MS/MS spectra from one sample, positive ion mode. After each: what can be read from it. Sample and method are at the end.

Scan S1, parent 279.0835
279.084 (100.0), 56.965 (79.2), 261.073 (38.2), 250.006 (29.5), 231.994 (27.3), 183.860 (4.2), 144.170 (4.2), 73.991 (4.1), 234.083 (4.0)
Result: Reads as calcium adduct ion (CaC12H19N2OS+). Retention time: 384 s.

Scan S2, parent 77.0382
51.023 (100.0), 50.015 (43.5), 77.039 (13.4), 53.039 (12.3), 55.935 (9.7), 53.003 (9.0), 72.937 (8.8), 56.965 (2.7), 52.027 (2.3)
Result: [M+H-H2O]+ of C6H6O; best candidate, uncertain: Phenol, Oc1ccccc1. Retention time: 387 s.
Assigned peaks: 50.015 = C4H2+•; 51.023 = C4H3+ loss of C2H2; 77.039 = C6H5+ (precursor)
Candidates for C6H6O [M+H-H2O]+, with the chance of each: Phenol, Oc1ccccc1, p=0.68; not listed, p=0.32

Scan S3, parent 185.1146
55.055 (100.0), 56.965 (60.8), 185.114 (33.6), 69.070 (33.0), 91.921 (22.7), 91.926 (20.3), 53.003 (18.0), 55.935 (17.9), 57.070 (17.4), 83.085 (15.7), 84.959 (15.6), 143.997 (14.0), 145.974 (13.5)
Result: Best ion formula, uncertain: C8H18NaO3+. A better scan would help confirm this. Retention time: 386 s.

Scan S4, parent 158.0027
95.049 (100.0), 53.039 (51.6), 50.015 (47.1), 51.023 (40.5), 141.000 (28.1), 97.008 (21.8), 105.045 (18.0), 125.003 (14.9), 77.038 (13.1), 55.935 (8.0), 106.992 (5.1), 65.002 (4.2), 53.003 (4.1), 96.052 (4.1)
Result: Formula: undetermined. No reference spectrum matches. Retention time: 387 s.

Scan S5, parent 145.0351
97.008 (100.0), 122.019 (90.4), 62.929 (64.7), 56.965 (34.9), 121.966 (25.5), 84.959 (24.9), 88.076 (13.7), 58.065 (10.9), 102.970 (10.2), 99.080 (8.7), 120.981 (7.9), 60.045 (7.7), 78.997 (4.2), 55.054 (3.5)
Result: Formula: undetermined. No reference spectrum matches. Retention time: 386 s.

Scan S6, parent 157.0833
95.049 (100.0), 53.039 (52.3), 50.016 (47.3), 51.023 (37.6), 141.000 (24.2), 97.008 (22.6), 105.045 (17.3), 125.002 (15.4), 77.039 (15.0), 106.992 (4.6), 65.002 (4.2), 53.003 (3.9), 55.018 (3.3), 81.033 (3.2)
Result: Best ion formula, uncertain: C6H14NaO3+. This spectrum alone may not be enough to confirm it. Retention time: 383 s.

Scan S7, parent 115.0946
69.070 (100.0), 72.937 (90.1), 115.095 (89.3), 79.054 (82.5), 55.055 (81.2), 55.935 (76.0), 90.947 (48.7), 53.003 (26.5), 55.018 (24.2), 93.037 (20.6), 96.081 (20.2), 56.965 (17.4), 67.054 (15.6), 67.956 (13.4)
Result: [M+H]+ of C6H11NO; best candidate, uncertain: Caprolactam, OC1=NCCCCC1. The selected precursor is its M+1 isotope peak. Retention time: 388 s.

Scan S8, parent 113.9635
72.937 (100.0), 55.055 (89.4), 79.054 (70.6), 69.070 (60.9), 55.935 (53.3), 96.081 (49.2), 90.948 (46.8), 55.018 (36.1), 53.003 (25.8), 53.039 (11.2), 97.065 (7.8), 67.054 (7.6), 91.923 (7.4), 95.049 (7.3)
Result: Reads as iron adduct ion (FeC2H4NO+). Retention time: 388 s.

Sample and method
Species: Homo sapiens
Acquired on: Q Exactive
Sample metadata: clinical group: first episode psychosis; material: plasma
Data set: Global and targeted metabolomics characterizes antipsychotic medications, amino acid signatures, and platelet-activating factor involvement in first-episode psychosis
